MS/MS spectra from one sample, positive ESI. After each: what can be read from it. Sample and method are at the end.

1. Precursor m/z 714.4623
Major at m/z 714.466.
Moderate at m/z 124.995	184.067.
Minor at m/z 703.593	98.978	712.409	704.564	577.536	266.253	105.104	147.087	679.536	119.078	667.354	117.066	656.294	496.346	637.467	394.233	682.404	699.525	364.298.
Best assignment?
Ion formula probably C38H69NO9P+. A better scan would help confirm this. Elutes at 22.7 min.

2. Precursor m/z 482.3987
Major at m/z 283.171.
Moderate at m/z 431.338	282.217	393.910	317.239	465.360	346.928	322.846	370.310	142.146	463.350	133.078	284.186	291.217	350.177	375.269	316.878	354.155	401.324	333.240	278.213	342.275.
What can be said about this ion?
Formula candidates: C32H52NO2+ 0.16. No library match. Elutes at 18.0 min.

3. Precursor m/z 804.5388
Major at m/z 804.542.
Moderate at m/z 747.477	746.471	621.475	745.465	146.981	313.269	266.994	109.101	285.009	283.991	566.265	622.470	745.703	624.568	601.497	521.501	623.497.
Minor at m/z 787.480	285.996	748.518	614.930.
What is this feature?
Neutral losses: C3H9N to 745.465. Small ions: 109.101 C8H13+. No confident formula. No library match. Elutes at 22.6 min.

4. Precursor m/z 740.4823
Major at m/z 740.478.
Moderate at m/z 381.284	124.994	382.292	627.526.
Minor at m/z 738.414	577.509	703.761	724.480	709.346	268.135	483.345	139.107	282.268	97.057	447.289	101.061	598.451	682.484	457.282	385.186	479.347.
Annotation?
Small ions: 101.061 C5H9O2+. No confident formula. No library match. Elutes at 20.8 min.

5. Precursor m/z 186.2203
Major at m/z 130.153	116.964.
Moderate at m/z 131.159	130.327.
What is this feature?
Composition C12H28N+; not identified further. A better scan would help confirm this. Some main peaks are unassigned, so the spectrum may be mixed. Elutes at 21.8 min.

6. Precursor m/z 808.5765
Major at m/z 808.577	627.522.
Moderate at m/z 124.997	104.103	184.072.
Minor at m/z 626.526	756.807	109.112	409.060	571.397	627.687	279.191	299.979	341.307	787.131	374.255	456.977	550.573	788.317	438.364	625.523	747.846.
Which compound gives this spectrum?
Ion formula probably C46H83NO8P+. A better scan would help confirm this. Elutes at 21.5 min.

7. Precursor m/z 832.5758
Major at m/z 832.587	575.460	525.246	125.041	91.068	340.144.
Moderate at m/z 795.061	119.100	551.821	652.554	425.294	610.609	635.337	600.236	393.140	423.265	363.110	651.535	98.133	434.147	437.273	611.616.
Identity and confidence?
A weak lead: PC 38:4, C46H84NO8P, [M+Na]+. Another ion of the same compound would help confirm this. Elutes at 21.8 min.
Annotated peaks: 611.616 = C43H79O+; 832.587 = C46H84NNaO8P+ (precursor)

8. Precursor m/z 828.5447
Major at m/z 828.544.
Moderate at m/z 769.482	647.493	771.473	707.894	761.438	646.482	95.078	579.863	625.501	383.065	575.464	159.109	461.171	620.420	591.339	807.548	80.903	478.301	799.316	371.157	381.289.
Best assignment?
A weak lead: PC O-38:7;O, C46H80NO8P, [M+Na]+. Another ion of the same compound would help confirm this. Elutes at 21.1 min.
Annotated peaks: 461.171 = C22H31NaO7P+; 769.482 = C43H71NaO8P+ (C3H9N lost); 828.544 = C46H80NNaO8P+ (precursor)

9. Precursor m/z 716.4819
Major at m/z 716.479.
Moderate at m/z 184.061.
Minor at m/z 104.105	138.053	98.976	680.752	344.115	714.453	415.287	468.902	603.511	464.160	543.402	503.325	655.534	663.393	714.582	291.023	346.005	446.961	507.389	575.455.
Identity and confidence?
Small ions: 104.105 C5H14NO+. Formula candidates: C38H71NO9P+ 0.16. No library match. Elutes at 22.0 min.

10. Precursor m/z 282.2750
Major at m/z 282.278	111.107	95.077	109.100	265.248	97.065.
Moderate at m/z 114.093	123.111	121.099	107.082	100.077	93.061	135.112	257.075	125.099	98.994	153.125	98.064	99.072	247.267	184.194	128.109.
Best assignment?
Ion formula probably C18H36NO+. Elutes at 19.1 min.

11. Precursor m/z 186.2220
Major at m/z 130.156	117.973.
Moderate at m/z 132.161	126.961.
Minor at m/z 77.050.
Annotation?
Ion formula probably C12H28N+. A better scan would help confirm this. Some main peaks are unassigned, so the spectrum may be mixed. Elutes at 20.2 min.

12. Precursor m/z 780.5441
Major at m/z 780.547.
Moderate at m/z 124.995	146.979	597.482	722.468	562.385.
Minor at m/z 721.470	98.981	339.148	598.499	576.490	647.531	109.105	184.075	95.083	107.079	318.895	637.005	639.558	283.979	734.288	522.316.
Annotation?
Ion formula probably C42H80NNaO8P+. A better scan would help confirm this. Elutes at 19.3 min.

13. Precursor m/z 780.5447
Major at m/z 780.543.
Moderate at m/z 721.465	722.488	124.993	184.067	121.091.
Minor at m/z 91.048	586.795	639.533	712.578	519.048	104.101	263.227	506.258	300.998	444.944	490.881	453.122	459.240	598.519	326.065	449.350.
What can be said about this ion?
Composition C42H80NNaO8P+; not identified further. Another ion of the same compound would help confirm this. Elutes at 18.8 min.

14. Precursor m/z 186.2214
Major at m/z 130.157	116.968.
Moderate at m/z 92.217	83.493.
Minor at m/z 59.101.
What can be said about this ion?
Composition C12H28N+; not identified further. Class: Organonitrogen compounds. Elutes at 22.4 min.
Annotated peaks: 130.157 = C8H20N+ (C4H8 lost)

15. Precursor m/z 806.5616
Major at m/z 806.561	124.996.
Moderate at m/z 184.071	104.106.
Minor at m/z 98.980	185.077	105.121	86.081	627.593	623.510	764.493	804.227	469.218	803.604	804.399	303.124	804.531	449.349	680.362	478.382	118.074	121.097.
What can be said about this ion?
Composition C46H81NO8P+; not identified further. Elutes at 21.0 min.

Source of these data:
Species: Homo sapiens
Instrument: micrOTOF-Q II
Study design: Hospitalized patients with moderate or severe COVID-19 were enrolled in a randomized trial of chloroquine plus placebo versus chloroquine plus colchicine. Blood samples were profiled by LC-MS metabolomics to describe the clinical profile and systemic inflammation.
Material: blood
Extract: acetonitrile-methanol (1:1)
Method: reverse phase C18, ESI positive, micrOTOF-Q II
Clinical group: COVID-19 (SARS-CoV-2), hospitalized
Study: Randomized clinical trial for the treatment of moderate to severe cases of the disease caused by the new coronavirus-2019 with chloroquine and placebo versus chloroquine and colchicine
Tags: SARS-CoV-2, Covid-19, chloroquine, colchicine, CoronaMassKB
MassIVE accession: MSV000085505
